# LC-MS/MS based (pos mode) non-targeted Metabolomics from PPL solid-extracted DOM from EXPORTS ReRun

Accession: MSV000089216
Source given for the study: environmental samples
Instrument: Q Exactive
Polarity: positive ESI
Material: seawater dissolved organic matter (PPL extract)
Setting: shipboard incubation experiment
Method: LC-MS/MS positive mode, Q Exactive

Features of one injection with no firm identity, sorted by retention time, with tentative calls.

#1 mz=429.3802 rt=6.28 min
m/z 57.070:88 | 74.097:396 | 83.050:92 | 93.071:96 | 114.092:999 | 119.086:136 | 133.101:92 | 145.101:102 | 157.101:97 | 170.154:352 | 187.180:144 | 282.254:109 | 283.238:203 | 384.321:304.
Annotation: Small ions: 145.101 C11H13+, 119.086 C9H11+, 114.092 C6H12NO+, 93.071 C7H9+, 83.050 C5H7O+, 74.097 C4H12N+, 57.070 C4H9+. No formula scored well. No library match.

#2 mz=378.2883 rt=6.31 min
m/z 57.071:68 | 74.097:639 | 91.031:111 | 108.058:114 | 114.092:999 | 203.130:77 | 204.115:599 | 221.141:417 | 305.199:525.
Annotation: Small ions: 114.092 C6H12NO+, 74.097 C4H12N+. No formula scored well. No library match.

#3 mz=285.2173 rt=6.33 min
m/z 72.045:999 C3H6NO+ | 73.029:38 | 81.071:41 C6H9+ | 95.086:51 C7H11+ | 114.091:36 | 196.170:137 C12H22NO+ (C3H7NO2 lost) | 197.132:57 | 211.147:36 | 222.186:66 C14H24NO+ (CH5NO2 lost) | 239.143:47 | 240.196:131 C14H26NO2+ (CH3NO lost) | 257.222:157 C14H29N2O2+ (CO lost) | 267.205:47 | 268.190:107.
Annotation: Best ion formula, uncertain: C15H29N2O3+. Confidence 0.79.

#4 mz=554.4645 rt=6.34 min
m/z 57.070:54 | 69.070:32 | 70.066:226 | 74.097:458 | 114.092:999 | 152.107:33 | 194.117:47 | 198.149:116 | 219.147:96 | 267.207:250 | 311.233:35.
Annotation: Small ions: 114.092 C6H12NO+, 74.097 C4H12N+, 70.066 C4H8N+, 57.070 C4H9+. Commonly read as 70.066 (proline immonium), though other structures fit. No formula scored well. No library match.

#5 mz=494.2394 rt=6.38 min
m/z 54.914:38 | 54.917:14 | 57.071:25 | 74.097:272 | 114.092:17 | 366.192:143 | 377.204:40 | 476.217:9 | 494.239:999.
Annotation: Small ions: 114.092 C6H12NO+, 74.097 C4H12N+. Tentative formulas, best first: C25H36NO9+, score 0.25. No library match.

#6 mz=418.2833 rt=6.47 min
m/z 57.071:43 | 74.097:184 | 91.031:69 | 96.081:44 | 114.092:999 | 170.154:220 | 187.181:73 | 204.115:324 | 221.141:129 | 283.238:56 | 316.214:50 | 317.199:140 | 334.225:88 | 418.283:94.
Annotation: Small ions: 170.154 C10H20NO+, 114.092 C6H12NO+, 74.097 C4H12N+. No formula scored well. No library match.

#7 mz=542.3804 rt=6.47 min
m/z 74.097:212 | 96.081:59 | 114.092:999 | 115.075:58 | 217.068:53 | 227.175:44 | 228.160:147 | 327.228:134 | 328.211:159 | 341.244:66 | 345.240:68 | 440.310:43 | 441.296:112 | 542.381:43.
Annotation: Small ions: 115.075 C6H11O2+, 114.092 C6H12NO+, 96.081 C6H10N+, 74.097 C4H12N+. Tentative formulas, best first: C28H52N3O7+, score 0.34. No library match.

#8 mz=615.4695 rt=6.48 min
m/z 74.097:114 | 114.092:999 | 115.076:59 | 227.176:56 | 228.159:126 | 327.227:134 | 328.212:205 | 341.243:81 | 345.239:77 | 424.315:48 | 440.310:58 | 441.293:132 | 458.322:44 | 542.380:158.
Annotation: Small ions: 115.076 C6H11O2+, 114.092 C6H12NO+, 74.097 C4H12N+. No formula scored well. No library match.

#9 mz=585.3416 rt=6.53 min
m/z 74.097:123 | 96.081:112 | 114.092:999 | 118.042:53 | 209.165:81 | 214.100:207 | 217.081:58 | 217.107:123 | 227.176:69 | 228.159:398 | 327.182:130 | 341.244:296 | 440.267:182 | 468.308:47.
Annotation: Small ions: 114.092 C6H12NO+, 96.081 C6H10N+, 74.097 C4H12N+. No formula scored well. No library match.

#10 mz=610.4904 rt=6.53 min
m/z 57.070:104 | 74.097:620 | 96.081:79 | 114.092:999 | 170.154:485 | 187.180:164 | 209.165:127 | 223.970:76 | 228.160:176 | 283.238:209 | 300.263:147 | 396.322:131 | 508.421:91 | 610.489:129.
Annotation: Small ions: 170.154 C10H20NO+, 114.092 C6H12NO+, 96.081 C6H10N+, 74.097 C4H12N+, 57.070 C4H9+. No formula scored well. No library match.

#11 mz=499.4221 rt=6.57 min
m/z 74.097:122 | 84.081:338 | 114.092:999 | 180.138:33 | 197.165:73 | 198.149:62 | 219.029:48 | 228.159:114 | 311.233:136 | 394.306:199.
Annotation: Small ions: 114.092 C6H12NO+, 84.081 C5H10N+, 74.097 C4H12N+. Commonly read as 84.081 (lysine or pipecolate immonium), though other structures fit. Tentative formulas, best first: C27H55N4O4+, score 0.09. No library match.

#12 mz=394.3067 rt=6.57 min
m/z 74.097:261 C4H12N+ | 84.081:399 C5H10N+ | 113.107:31 | 114.092:999 C6H12NO+ | 180.138:30 | 197.165:62 C11H21N2O+ | 228.159:83 C12H22NO3+ | 311.232:34.
Annotation: Composition C22H40N3O3+; not identified further. A better scan would help confirm this. Confidence 0.92.

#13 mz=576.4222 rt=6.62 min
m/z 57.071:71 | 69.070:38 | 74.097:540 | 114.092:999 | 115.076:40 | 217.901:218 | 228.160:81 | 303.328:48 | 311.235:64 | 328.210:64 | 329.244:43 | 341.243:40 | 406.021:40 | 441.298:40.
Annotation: Small ions: 114.092 C6H12NO+, 74.097 C4H12N+. Tentative formulas, best first: C29H58N3O8+, score 0.38. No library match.

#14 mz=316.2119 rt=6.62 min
m/z 57.071:46 C4H9+ | 69.070:73 C5H9+ | 74.097:206 C4H12N+ | 96.081:115 C6H10N+ | 97.065:39 | 109.101:59 C8H13+ | 114.092:723 C6H12NO+ | 115.076:53 C6H11O2+ | 170.154:33 | 190.107:75 C8H16NO4+ | 214.144:999 C11H20NO3+.
Annotation: Likely formula C16H29NO5 ([M+H]+, ion C16H30NO5+). Confidence 0.84.

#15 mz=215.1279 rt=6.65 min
m/z 55.055:347 C4H7+ | 69.071:937 C5H9+ | 83.050:324 C5H7O+ | 95.086:117 C7H11+ | 96.089:121 | 101.060:959 C5H9O2+ | 111.044:999 C6H7O2+ | 114.092:792 | 129.055:611 C6H9O3+ (C5H10O lost) | 147.065:221 C6H11O4+ (C5H8 lost) | 159.117:102 | 169.101:106 | 175.015:135 | 215.128:316 precursor.
Annotation: Likely formula C11H18O4 ([M+H]+, ion C11H19O4+). Confidence 0.80.
Ranked candidates for C11H18O4 [M+H]+: 1,7-dioxacyclotridecane-8,13-dione, O=C1CCCCC(=O)OCCCCCO1: 0.07; 3,3-dimethyl-1,5-dioxacycloundecane-6,11-dione, CC1(C)COC(=O)CCCCC(=O)OC1: 0.04; something else: 0.89

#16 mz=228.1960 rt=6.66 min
m/z 57.071:223 C4H9+ | 67.055:95 C5H7+ | 71.050:168 C4H7O+ | 74.097:155 C4H12N+ | 85.065:119 C5H9O+ | 101.116:56 | 109.102:344 C8H13+ | 114.092:72 C6H12NO+ | 126.128:187 C8H16N+ | 127.112:999 C8H15O+ | 144.138:470 C8H18NO+ (C5H8O lost) | 154.095:73 | 210.157:482 | 219.144:104.
Annotation: Likely formula C13H25NO2 ([M+H]+, ion C13H26NO2+). Confidence 0.89.

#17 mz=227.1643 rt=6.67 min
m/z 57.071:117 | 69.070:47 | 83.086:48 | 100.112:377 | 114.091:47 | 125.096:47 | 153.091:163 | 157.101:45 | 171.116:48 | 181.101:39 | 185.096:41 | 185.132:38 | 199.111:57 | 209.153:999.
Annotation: Composition C13H23O3+; not identified further. This ion alone may not settle the call.

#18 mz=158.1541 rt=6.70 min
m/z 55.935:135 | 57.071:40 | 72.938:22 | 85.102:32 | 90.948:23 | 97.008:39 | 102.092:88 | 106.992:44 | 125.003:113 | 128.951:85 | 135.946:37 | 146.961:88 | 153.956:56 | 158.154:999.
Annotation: Likely formula C9H19NO ([M+H]+, ion C9H20NO+).

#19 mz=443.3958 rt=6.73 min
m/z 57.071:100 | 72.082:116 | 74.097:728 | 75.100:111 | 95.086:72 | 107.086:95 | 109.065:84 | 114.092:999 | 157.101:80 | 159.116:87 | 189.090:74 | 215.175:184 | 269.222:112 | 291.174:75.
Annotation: Small ions: 157.101 C12H13+, 114.092 C6H12NO+, 109.065 C7H9O+, 107.086 C8H11+, 95.086 C7H11+, 74.097 C4H12N+. Tentative formulas, best first: C24H51N4O3+, score 0.14. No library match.

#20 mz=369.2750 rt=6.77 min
m/z 69.070:31 | 74.097:48 C4H12N+ | 114.092:999 C6H12NO+ | 154.123:113 C9H16NO+ | 172.134:137 C9H18NO2+ | 268.191:41 C15H26NO3+.
Annotation: Likely formula C20H36N2O4 ([M+H]+, ion C20H37N2O4+). Confidence 0.73.

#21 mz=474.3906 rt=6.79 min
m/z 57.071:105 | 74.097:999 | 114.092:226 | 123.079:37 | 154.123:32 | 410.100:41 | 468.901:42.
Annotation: Small ions: 114.092 C6H12NO+, 74.097 C4H12N+. Tentative formulas, best first: C25H52N3O5+, score 0.49. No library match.

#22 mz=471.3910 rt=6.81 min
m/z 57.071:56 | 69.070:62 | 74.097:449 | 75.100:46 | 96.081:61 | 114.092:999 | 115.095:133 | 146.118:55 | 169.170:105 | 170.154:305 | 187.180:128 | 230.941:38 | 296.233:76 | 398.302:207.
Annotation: Small ions: 170.154 C10H20NO+, 169.170 C10H21N2+, 146.118 C7H16NO2+, 114.092 C6H12NO+, 96.081 C6H10N+, 74.097 C4H12N+, 69.070 C5H9+. Tentative formulas, best first: C25H51N4O4+, score 0.20. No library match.

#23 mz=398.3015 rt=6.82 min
m/z 57.071:64 C4H9+ | 74.097:563 C4H12N+ | 114.092:608 C6H12NO+ | 169.170:67 C10H21N2+ | 170.154:312 C10H20NO+ | 187.181:147 C10H23N2O+ | 266.999:67 | 268.978:195 | 285.010:999 | 303.020:48 | 380.156:32.
Annotation: Best ion formula, uncertain: C21H40N3O4+. This ion alone may not settle the call. Confidence 0.68.

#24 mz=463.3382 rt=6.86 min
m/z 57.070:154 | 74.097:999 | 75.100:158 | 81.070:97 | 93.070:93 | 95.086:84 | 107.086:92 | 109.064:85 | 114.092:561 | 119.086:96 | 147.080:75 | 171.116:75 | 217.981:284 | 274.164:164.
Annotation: Small ions: 119.086 C9H11+, 114.092 C6H12NO+, 107.086 C8H11+, 95.086 C7H11+, 93.070 C7H9+, 81.070 C6H9+, 74.097 C4H12N+, 57.070 C4H9+. Tentative formulas, best first: C23H47N2O7+, score 0.24. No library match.

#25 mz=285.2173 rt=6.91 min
m/z 57.071:78 C4H9+ | 82.066:116 C5H8N+ | 85.065:46 C5H9O+ | 100.076:131 C5H10NO+ | 109.076:87 C6H9N2+ | 128.071:33 | 165.139:61 C10H17N2+ | 183.149:999 C10H19N2O+ | 184.133:46 C10H18NO2+.
Annotation: Best ion formula, uncertain: C15H29N2O3+. Confidence 0.80.

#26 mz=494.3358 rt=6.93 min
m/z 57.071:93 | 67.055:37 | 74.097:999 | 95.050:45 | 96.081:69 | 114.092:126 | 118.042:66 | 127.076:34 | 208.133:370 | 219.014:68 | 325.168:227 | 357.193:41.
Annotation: Small ions: 114.092 C6H12NO+, 96.081 C6H10N+, 74.097 C4H12N+. No formula scored well. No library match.

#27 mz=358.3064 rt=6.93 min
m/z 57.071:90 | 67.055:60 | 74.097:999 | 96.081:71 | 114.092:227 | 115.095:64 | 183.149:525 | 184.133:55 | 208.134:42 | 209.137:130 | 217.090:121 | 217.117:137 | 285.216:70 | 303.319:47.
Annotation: Small ions: 114.092 C6H12NO+, 96.081 C6H10N+, 74.097 C4H12N+, 67.055 C5H7+. Tentative formulas, best first: C19H40N3O3+, score 0.43. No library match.

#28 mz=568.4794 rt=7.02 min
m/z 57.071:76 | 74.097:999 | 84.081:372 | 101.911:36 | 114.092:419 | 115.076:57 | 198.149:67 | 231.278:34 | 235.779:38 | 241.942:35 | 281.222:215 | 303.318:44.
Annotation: Small ions: 115.076 C6H11O2+, 114.092 C6H12NO+, 84.081 C5H10N+, 74.097 C4H12N+. Commonly read as 84.081 (lysine or pipecolate immonium), though other structures fit. No formula scored well. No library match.

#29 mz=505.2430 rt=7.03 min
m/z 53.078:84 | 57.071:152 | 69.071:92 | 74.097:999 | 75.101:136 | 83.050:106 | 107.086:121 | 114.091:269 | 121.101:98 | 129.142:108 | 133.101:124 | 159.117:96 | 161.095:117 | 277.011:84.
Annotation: Small ions: 159.117 C12H15+, 133.101 C10H13+, 114.091 C6H12NO+, 107.086 C8H11+, 83.050 C5H7O+, 74.097 C4H12N+, 69.071 C5H9+, 57.071 C4H9+. No formula scored well. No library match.
